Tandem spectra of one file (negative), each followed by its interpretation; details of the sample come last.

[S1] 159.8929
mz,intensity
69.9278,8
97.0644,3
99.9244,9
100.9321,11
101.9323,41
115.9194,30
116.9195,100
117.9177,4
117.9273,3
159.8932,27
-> Reads as inorganic or metal-containing ion. (p = 0.80) The spectrum may be mixed. It comes off at 1548 s. CE 21.5.

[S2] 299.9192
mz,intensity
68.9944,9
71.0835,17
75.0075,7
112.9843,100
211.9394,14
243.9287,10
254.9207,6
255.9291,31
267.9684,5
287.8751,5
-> Reads as inorganic or metal-containing ion. (p = 0.80). It comes off at 1549 s. CE 21.5.

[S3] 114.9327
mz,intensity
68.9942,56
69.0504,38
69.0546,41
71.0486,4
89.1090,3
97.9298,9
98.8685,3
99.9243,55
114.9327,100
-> Reads as inorganic or metal-containing ion. This scan alone may not settle the call. (p = 0.78) The spectrum may be mixed. It comes off at 1551 s. CE 21.5.

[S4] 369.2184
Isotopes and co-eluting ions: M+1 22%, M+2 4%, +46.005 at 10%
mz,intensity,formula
115.8932,5,
224.9661,4,
233.1655,51,C14H21N2O- (C8H8O2 lost)
265.9123,6,
295.1815,100,C19H23N2O- (C3H6O2 lost)
-> The ion is C22H29N2O3-. This scan alone may not settle the call. (p = 0.92). It comes off at 1550 s. CE 21.5.

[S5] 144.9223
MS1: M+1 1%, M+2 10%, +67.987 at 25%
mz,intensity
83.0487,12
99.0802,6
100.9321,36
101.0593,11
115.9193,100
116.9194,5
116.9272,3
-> Reads as inorganic or metal-containing ion. (p = 0.80). It comes off at 1550 s. CE 21.5.

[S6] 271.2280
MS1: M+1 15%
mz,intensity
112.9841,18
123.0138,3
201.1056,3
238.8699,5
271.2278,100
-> Best ion formula, uncertain: C16H31O3-. It comes off at 1548 s. CE 21.5.

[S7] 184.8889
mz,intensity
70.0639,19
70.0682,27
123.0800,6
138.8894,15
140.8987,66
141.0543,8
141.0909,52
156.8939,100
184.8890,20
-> Neutral losses: CO to 156.8939, CO2 to 140.8987. Formula: undetermined. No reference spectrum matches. The spectrum may be mixed. It comes off at 1548 s. CE 21.5.

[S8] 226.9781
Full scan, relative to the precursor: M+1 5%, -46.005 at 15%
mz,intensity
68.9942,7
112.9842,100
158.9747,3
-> Reads as inorganic or metal-containing ion. This scan alone may not settle the call. (p = 0.78). It comes off at 1550 s. CE 21.5.

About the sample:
Sample origin: Solanum lycopersicum
Acquired on: Thermo Q Exactive Plus Orbitrap
This injection: treatment: hypoxia (48 h waterlogging); extract: isopropanol/chloroform/methanol lipid extraction; method: C30 reversed phase, negative mode; strain: Moneymaker; material: roots; chromatography: Reversed phase; Thermo Accucore C30 (150 x 2.1mm,2.6um)
Dataset: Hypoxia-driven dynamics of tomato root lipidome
